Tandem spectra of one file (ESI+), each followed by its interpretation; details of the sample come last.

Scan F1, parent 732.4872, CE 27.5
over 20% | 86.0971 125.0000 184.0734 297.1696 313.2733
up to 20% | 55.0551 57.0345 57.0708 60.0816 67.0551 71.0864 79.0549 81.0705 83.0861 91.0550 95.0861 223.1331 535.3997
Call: By mass alone: 95.0861 C7H11+, 91.0550 C7H7+, 86.0971 C5H12N+, 83.0861 C6H11+, 81.0705 C6H9+, 79.0549 C6H7+.

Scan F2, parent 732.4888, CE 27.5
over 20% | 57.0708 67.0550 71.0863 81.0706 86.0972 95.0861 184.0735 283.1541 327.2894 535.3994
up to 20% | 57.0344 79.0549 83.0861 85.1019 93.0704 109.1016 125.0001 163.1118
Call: By mass alone: 163.1118 C11H15O+, 109.1016 C8H13+, 95.0861 C7H11+, 93.0704 C7H9+, 86.0972 C5H12N+, 85.1019 C6H13+, 83.0861 C6H11+, 81.0706 C6H9+, 79.0549 C6H7+.

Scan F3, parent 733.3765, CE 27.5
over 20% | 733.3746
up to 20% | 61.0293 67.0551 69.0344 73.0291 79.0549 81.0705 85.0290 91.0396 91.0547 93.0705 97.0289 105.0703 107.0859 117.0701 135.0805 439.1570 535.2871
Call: By mass alone: 135.0805 C9H11O+, 117.0701 C9H9+, 107.0859 C8H11+, 105.0703 C8H9+, 97.0289 C5H5O2+, 93.0705 C7H9+, 91.0547 C7H7+, 91.0396 C3H7O3+, 85.0290 C4H5O2+, 81.0705 C6H9+, 79.0549 C6H7+, 73.0291 C3H5O2+. Commonly read as 91.0547 (benzyl or tropylium), though other structures fit.

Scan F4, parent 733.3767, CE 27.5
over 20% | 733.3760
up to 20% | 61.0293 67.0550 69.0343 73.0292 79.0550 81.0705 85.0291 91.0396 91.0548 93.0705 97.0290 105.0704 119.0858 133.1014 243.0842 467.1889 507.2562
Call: By mass alone: 133.1014 C10H13+, 119.0858 C9H11+, 105.0704 C8H9+, 97.0290 C5H5O2+, 93.0705 C7H9+, 91.0548 C7H7+, 91.0396 C3H7O3+, 85.0291 C4H5O2+, 81.0705 C6H9+, 79.0550 C6H7+. Commonly read as 91.0548 (benzyl or tropylium), though other structures fit. Ranked ion formulas (unconfirmed): C37H58NaO13+ (76% of fragment height). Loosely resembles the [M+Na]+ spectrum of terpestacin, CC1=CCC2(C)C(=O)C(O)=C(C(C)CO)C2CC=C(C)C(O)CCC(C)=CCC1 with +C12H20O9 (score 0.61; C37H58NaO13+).

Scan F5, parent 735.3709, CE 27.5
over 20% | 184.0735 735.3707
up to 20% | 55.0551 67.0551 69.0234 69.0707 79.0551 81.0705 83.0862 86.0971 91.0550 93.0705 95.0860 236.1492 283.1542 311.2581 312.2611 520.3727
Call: By mass alone: 95.0860 C7H11+, 93.0705 C7H9+, 91.0550 C7H7+, 86.0971 C5H12N+, 83.0862 C6H11+, 81.0705 C6H9+. Commonly read as 91.0550 (benzyl or tropylium), though other structures fit.

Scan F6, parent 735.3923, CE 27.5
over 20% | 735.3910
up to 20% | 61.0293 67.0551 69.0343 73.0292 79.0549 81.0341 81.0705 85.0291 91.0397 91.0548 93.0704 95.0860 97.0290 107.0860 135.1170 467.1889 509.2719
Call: By mass alone: 135.1170 C10H15+, 107.0860 C8H11+, 97.0290 C5H5O2+, 95.0860 C7H11+, 93.0704 C7H9+, 91.0548 C7H7+, 91.0397 C3H7O3+, 85.0291 C4H5O2+, 81.0705 C6H9+, 81.0341 C5H5O+, 79.0549 C6H7+, 73.0292 C3H5O2+. Commonly read as 91.0548 (benzyl or tropylium), though other structures fit.

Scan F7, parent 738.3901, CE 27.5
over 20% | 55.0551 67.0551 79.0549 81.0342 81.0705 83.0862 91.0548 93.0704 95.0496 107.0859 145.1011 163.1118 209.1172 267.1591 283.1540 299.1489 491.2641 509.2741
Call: By mass alone: 163.1118 C11H15O+, 145.1011 C11H13+, 107.0859 C8H11+, 95.0496 C6H7O+, 93.0704 C7H9+, 91.0548 C7H7+, 83.0862 C6H11+, 81.0705 C6H9+, 81.0342 C5H5O+, 79.0549 C6H7+. Commonly read as 91.0548 (benzyl or tropylium), though other structures fit.

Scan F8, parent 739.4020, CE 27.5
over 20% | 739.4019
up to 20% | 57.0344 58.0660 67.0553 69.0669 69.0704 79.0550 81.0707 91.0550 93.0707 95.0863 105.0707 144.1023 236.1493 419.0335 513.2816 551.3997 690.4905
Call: By mass alone: 144.1023 C7H14NO2+, 105.0707 C8H9+, 95.0863 C7H11+, 93.0707 C7H9+, 91.0550 C7H7+, 79.0550 C6H7+, 69.0704 C5H9+. Commonly read as 91.0550 (benzyl or tropylium), though other structures fit.

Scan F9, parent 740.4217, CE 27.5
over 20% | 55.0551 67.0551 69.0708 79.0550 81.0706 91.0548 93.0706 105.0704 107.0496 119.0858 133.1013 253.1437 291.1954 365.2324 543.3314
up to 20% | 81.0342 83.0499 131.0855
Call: C38H62NO13+; most likely C38H58O13 as [M+NH4]+. No structure assigned. Estimated probability 0.76.
Fragment ions: 543.3314 C32H47O7+ (loss of C6H15NO6); 365.2324 C21H33O5+; 291.1954 C18H27O3+; 253.1437 C14H21O4+; 133.1013 C10H13+; 131.0855 C10H11+; 119.0858 C9H11+; 107.0496 C7H7O+; 105.0704 C8H9+; 93.0706 C7H9+; 91.0548 C7H7+; 83.0499 C5H7O+; 81.0706 C6H9+; 81.0342 C5H5O+; 79.0550 C6H7+; 69.0708 C5H9+; 67.0551 C5H7+; 55.0551 C4H7+

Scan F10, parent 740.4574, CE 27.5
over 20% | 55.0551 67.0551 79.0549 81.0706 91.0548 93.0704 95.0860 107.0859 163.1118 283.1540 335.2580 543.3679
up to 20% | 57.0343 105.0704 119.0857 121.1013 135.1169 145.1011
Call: Tentative composition C39H66NO12+. Estimated probability 0.64.
Fragment ions: 543.3679 C33H51O6+ (loss of C6H15NO6); 335.2580 C21H35O3+; 283.1540 C15H23O5+; 163.1118 C11H15O+; 145.1011 C11H13+; 135.1169 C10H15+; 121.1013 C9H13+; 119.0857 C9H11+; 107.0859 C8H11+; 105.0704 C8H9+; 95.0860 C7H11+; 93.0704 C7H9+; 91.0548 C7H7+; 81.0706 C6H9+; 79.0549 C6H7+; 67.0551 C5H7+; 57.0343 C3H5O+; 55.0551 C4H7+

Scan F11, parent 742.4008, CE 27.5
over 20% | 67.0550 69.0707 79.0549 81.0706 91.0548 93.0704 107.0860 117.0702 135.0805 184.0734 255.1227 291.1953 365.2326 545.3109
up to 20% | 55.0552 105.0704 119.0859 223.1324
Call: Ranked ion formulas (unconfirmed): C37H60NO14+ (81% of fragment height). If C37H60NO14+: fragments: 545.3109 C31H45O8+, 365.2326 C21H33O5+, 291.1953 C18H27O3+, 255.1227 C13H19O5+, 135.0805 C9H11O+, 119.0859 C9H11+, 117.0702 C9H9+, 107.0860 C8H11+, 105.0704 C8H9+, 93.0704 C7H9+, 91.0548 C7H7+, 81.0706 C6H9+, 79.0549 C6H7+, 69.0707 C5H9+, 67.0550 C5H7+, 55.0552 C4H7+.

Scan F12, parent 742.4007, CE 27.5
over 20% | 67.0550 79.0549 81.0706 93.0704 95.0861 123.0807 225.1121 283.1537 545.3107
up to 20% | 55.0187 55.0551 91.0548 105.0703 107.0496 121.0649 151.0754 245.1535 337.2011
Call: Tentative composition C37H60NO14+. Estimated probability 0.82.
Fragment ions: 545.3107 C31H45O8+ (loss of C6H15NO6); 337.2011 C19H29O5+; 283.1537 C15H23O5+; 245.1535 C16H21O2+; 225.1121 C12H17O4+; 151.0754 C9H11O2+; 123.0807 C8H11O+; 121.0649 C8H9O+; 107.0496 C7H7O+; 105.0703 C8H9+; 95.0861 C7H11+; 93.0704 C7H9+; 91.0548 C7H7+; 81.0706 C6H9+; 79.0549 C6H7+; 67.0550 C5H7+; 55.0551 C4H7+; 55.0187 C3H3O+

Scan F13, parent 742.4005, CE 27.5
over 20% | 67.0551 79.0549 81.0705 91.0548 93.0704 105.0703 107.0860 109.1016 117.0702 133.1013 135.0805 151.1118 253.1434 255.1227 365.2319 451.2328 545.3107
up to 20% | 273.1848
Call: C37H60NO14+; most likely C37H56O14 as [M+NH4]+. No structure assigned. Estimated probability 0.78.
Fragment ions: 545.3107 C31H45O8+ (loss of C6H15NO6); 451.2328 C24H35O8+; 365.2319 C21H33O5+; 273.1848 C18H25O2+; 255.1227 C13H19O5+; 253.1434 C14H21O4+; 151.1118 C10H15O+; 135.0805 C9H11O+; 133.1013 C10H13+; 117.0702 C9H9+; 109.1016 C8H13+; 107.0860 C8H11+; 105.0703 C8H9+; 93.0704 C7H9+; 91.0548 C7H7+; 81.0705 C6H9+; 79.0549 C6H7+; 67.0551 C5H7+

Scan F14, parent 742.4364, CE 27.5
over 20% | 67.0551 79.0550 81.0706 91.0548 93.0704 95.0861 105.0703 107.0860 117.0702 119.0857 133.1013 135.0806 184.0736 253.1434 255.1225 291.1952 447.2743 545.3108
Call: By mass alone: 135.0806 C9H11O+, 133.1013 C10H13+, 119.0857 C9H11+, 117.0702 C9H9+, 107.0860 C8H11+, 105.0703 C8H9+, 95.0861 C7H11+, 93.0704 C7H9+, 91.0548 C7H7+, 81.0706 C6H9+, 79.0550 C6H7+. Commonly read as 91.0548 (benzyl or tropylium), though other structures fit.

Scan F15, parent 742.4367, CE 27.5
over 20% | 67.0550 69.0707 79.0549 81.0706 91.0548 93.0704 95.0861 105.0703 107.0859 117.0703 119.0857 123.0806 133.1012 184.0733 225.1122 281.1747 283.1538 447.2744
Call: Ranked ion formulas (unconfirmed): C38H64NO13+ (82% of fragment height). If C38H64NO13+: main product ions: 447.2744 C26H39O6+, 283.1538 C15H23O5+, 281.1747 C16H25O4+, 225.1122 C12H17O4+, 133.1012 C10H13+, 123.0806 C8H11O+, 119.0857 C9H11+, 117.0703 C9H9+, 107.0859 C8H11+, 105.0703 C8H9+, 95.0861 C7H11+, 93.0704 C7H9+, 91.0548 C7H7+, 81.0706 C6H9+, 79.0549 C6H7+, 69.0707 C5H9+, 67.0550 C5H7+.

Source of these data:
Species named by the depositors: Lygodium japonicum
Acquired on: Q Exactive
Title: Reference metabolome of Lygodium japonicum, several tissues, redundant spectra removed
